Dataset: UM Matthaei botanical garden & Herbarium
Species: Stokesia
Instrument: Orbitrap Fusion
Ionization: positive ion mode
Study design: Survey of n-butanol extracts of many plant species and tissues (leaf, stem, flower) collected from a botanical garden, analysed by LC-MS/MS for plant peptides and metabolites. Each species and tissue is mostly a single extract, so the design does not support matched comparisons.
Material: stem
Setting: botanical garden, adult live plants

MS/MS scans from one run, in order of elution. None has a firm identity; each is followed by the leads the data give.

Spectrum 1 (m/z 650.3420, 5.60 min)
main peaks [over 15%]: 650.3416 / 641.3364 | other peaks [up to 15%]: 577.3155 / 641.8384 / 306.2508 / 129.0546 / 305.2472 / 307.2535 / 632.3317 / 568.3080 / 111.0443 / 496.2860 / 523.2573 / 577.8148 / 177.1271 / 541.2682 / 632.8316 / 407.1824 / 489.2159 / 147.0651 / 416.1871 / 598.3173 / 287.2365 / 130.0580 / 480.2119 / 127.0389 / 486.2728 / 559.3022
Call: Precursor loses H2O to 632.3317. Best ion formula, uncertain: C31H48N5O10+. This scan alone may not settle the call. (p = 0.69)

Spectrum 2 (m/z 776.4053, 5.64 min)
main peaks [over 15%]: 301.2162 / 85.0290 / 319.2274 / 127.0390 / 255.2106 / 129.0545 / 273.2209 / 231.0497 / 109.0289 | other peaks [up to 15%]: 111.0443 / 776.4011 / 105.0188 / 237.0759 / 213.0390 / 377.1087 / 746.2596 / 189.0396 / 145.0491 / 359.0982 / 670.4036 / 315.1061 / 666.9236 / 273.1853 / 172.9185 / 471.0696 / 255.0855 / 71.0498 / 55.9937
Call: Peaks explained: 319.2274 C20H31O3+, 301.2162 C20H29O2+, 127.0390 C6H7O3+, 85.0290 C4H5O2+. Best ion formula, uncertain: C37H62NO16+. (p = 0.81)

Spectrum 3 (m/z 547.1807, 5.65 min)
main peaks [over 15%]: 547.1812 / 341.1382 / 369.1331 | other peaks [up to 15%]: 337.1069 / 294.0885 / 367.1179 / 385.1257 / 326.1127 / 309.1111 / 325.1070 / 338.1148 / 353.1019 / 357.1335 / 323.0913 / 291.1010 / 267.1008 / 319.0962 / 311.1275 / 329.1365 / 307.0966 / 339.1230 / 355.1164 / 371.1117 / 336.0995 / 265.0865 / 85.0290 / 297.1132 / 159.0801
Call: Precursor loses C6H12O6 to 367.1179. Main product ions: 369.1331 C21H21O6+, 367.1179 C21H19O6+, 341.1382 C20H21O5+, 337.1069 C20H17O5+, 325.1070 C19H17O5+, 309.1111 C19H17O4+. Best ion formula, uncertain: C27H31O12+. (p = 0.78)

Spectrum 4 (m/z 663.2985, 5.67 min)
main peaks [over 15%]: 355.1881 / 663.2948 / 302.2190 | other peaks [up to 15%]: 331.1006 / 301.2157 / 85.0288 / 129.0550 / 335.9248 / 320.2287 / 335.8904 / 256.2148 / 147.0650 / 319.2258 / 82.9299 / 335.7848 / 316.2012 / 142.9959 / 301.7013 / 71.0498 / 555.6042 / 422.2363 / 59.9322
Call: Fragments with one fitting formula: 129.0550 C6H9O3+, 85.0288 C4H5O2+.

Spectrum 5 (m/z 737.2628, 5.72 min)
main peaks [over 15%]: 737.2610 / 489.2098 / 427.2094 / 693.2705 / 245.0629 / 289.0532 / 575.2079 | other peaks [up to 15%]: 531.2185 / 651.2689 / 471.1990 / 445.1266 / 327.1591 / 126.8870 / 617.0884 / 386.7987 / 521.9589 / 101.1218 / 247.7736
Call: Precursor loses C6H10O5 to 575.2079. Assigned ions: 693.2705 C32H46NaO15+, 575.2079 C27H36NaO12+, 489.2098 C24H34NaO9+, 427.2094 C23H32NaO6+, 289.0532 C9H14NaO9+, 245.0629 C8H14NaO7+. Best ion formula, uncertain: C33H46NaO17+. (p = 0.77)

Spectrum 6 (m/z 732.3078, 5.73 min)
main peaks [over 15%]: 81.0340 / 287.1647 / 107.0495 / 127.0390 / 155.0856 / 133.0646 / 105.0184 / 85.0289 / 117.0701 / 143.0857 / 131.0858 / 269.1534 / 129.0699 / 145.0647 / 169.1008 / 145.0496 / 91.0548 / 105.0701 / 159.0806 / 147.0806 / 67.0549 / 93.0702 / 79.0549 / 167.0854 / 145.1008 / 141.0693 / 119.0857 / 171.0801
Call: Peaks explained: 287.1647 C18H23O3+, 127.0390 C6H7O3+, 107.0495 C7H7O+, 81.0340 C5H5O+. Best ion formula, uncertain: C33H50NO17+. (p = 0.57)

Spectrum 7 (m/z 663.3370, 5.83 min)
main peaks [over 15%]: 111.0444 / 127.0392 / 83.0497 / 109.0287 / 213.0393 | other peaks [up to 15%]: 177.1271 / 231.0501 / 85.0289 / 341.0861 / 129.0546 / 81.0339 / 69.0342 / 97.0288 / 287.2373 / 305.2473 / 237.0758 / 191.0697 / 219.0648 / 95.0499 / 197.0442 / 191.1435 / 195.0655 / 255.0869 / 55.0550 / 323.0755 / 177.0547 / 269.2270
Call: Formula candidates: C35H51O12+, score 0.69. The first would be C35H50O12 as [M+H]+. If C35H51O12+: fragment formulas: 127.0392 C6H7O3+, 111.0444 C6H7O2+, 83.0497 C5H7O+.

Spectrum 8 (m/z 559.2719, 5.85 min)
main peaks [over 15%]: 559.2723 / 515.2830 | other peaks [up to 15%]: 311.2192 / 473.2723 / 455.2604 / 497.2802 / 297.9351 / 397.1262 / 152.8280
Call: Precursor loses CO2 to 515.2830, C3H2O3 to 473.2723. Best ion formula, uncertain: C27H43O12+. This scan alone may not settle the call. (p = 0.83)

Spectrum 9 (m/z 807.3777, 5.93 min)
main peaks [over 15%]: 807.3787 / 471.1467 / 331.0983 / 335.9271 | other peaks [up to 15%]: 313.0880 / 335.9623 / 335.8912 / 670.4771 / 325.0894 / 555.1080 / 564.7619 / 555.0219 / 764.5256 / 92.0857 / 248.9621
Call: Fragments: 471.1467 C19H28NaO12+, 331.0983 C21H15O4+, 325.0894 C13H18NaO8+. Best ion formula, uncertain: C39H60NaO16+.

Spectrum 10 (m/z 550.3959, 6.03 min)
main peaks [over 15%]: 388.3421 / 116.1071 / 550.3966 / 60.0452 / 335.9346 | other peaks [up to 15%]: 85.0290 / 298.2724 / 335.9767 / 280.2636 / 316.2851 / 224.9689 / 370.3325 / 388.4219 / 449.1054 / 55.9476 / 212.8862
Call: Precursor loses C6H10O5 to 388.3421. Peaks explained: 388.3421 C22H46NO4+, 316.2851 C18H38NO3+, 280.2636 C18H34NO+, 116.1071 C6H14NO+, 85.0290 C4H5O2+, 60.0452 C2H6NO+. A weak lead: HexCer 22:0;O3, C28H55NO9, [M+H]+. (p = 0.61)

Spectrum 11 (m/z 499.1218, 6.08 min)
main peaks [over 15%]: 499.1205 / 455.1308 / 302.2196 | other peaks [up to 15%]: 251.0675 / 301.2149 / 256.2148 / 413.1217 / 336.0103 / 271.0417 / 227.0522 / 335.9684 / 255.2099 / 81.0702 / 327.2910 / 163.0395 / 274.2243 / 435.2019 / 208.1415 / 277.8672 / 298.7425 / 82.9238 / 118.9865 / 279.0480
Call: Precursor loses CO2 to 455.1308, C3H2O3 to 413.1217. Main product ions: 455.1308 C22H24NaO9+, 271.0417 C9H12NaO8+, 251.0675 C14H12NaO3+, 227.0522 C8H12NaO6+. Best ion formula, uncertain: C23H24NaO11+. (p = 0.76)

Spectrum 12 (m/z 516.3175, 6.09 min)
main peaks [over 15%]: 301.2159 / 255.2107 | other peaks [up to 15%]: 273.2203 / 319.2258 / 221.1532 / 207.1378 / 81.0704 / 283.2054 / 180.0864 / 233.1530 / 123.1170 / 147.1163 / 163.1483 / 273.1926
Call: Peaks explained: 273.2203 C19H29O+, 255.2107 C19H27+. C26H46NO9+; most likely C26H42O9 as [M+NH4]+. No structure assigned. Much of the strong signal is not assigned to this ion.

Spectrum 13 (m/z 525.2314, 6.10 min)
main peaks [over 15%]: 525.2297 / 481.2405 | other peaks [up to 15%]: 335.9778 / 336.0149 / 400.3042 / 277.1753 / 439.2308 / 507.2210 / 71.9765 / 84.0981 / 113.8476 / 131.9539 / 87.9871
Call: Precursor loses H2O to 507.2210, CO2 to 481.2405, C3H2O3 to 439.2308. Best ion formula, uncertain: C24H38NaO11+. This ion alone may not settle the call. (p = 0.72)

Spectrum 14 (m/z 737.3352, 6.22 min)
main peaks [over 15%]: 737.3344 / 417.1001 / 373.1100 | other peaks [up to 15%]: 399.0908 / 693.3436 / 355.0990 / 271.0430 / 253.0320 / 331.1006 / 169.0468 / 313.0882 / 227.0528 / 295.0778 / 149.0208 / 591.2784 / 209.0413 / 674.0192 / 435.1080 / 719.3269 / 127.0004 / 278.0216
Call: Precursor loses CO2 to 693.3436. Main product ions: 693.3436 C34H54NaO13+, 417.1001 C15H22NaO12+, 373.1100 C14H22NaO10+, 355.0990 C14H20NaO9+, 271.0430 C9H12NaO8+, 253.0320 C9H10NaO7+. C35H54NaO15+; most likely C35H54O15 as [M+Na]+. No structure assigned. (p = 0.79)

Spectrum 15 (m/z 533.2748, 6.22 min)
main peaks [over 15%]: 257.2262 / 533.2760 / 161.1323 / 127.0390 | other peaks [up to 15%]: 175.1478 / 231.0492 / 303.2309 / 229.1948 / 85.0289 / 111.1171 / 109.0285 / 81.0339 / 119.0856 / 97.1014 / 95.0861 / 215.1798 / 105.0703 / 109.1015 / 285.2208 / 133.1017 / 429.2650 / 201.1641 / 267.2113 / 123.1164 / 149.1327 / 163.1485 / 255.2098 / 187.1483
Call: Fragment formulas: 257.2262 C19H29+, 161.1323 C12H17+, 127.0390 C6H7O3+. [M+H-H2O]+ of C29H42O10; a weak lead is C=C1CC23CCC4C(C)(C(=O)OC5OC(COC(=O)CC(=O)O)C(O)C(O)C5O)CCCC4(C)C2CCC1C3 or something close to it. (p = 0.51).
Candidates for C29H42O10 [M+H-H2O]+, with the chance of each: C=C1CC23CCC4C(C)(C(=O)OC5OC(COC(=O)CC(=O)O)C(O)C(O)C5O)CCCC4(C)C2CCC1C3: 0.42 | C=C1CC23CCC4C(C)(C(=O)OC5OC(CO)C(O)C(O)C5OC(=O)CC(=O)O)CCCC4(C)C2CCC1C3: 0.06 | something else: 0.52

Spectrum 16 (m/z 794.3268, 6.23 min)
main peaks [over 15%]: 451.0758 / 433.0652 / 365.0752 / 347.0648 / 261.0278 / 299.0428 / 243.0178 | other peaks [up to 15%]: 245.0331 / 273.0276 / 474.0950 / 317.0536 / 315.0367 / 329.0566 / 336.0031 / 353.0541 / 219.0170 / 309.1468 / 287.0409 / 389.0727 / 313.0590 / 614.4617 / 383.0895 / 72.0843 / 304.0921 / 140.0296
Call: Best ion formula, uncertain: C38H52NO17+. This scan alone may not settle the call. (p = 0.50)

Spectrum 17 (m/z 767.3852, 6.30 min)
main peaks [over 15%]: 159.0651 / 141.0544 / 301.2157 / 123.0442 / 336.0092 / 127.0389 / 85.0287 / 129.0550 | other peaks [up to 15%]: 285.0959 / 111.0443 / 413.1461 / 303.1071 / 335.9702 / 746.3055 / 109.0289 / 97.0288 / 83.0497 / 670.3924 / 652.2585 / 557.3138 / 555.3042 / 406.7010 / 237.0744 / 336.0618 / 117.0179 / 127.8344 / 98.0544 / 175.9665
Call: Fragments with one fitting formula: 129.0550 C6H9O3+, 123.0442 C7H7O2+, 111.0443 C6H7O2+, 109.0289 C6H5O2+, 97.0288 C5H5O2+, 85.0287 C4H5O2+, 83.0497 C5H7O+.

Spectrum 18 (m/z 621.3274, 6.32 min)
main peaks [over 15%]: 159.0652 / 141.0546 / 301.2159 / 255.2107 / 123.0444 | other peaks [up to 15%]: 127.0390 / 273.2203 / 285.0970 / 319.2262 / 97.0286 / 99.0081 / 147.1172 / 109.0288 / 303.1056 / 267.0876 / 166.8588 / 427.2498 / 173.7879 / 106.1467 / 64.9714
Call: Formula candidates: C33H49O11+, score 0.65. The first would be C33H48O11 as [M+H]+. If C33H49O11+: peaks explained: 301.2159 C20H29O2+, 255.2107 C19H27+, 159.0652 C7H11O4+, 141.0546 C7H9O3+, 127.0390 C6H7O3+, 123.0444 C7H7O2+.

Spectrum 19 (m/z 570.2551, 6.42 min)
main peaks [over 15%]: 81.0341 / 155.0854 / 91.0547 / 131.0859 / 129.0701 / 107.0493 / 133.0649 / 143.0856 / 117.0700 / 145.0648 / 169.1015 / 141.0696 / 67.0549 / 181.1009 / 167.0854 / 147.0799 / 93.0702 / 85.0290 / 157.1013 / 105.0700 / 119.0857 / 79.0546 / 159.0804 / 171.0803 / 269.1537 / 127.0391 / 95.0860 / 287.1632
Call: Fragments: 155.0854 C12H11+, 81.0341 C5H5O+. C27H40NO12+; most likely C27H36O12 as [M+NH4]+. No structure assigned. (p = 0.80)
